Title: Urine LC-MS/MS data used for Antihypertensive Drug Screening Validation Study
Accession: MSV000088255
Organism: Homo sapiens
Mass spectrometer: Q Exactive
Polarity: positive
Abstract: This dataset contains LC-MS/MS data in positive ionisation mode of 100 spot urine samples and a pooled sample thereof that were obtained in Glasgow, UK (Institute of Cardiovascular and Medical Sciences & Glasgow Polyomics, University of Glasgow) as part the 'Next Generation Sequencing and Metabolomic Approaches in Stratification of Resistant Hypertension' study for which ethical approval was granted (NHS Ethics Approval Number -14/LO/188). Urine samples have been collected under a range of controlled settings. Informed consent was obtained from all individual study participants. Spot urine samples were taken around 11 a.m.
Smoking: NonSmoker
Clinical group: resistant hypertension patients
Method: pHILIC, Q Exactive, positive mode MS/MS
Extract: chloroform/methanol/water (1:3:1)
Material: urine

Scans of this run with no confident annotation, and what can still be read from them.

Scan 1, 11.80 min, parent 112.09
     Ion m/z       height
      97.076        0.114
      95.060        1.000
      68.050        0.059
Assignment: No confident formula. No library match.

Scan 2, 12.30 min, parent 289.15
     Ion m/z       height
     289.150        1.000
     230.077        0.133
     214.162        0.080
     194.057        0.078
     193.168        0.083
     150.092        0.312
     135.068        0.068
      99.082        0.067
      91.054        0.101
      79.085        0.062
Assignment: No confident formula. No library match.

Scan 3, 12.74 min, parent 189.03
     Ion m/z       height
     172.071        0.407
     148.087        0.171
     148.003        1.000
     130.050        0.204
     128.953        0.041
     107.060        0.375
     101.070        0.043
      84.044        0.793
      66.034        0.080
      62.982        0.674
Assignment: No confident formula. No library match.

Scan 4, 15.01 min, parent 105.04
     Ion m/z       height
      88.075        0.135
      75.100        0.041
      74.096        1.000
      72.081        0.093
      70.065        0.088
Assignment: No confident formula. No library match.

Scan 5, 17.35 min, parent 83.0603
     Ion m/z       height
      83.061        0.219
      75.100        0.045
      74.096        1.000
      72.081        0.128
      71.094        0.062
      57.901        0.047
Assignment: No confident formula. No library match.

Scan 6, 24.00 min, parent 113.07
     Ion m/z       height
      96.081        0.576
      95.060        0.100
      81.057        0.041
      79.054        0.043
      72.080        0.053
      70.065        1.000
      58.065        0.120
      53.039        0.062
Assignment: Fragments with one fitting formula: 95.060 C5H7N2+, 70.065 C4H8N+, 58.065 C3H8N+, 53.039 C4H5+. No confident formula. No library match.
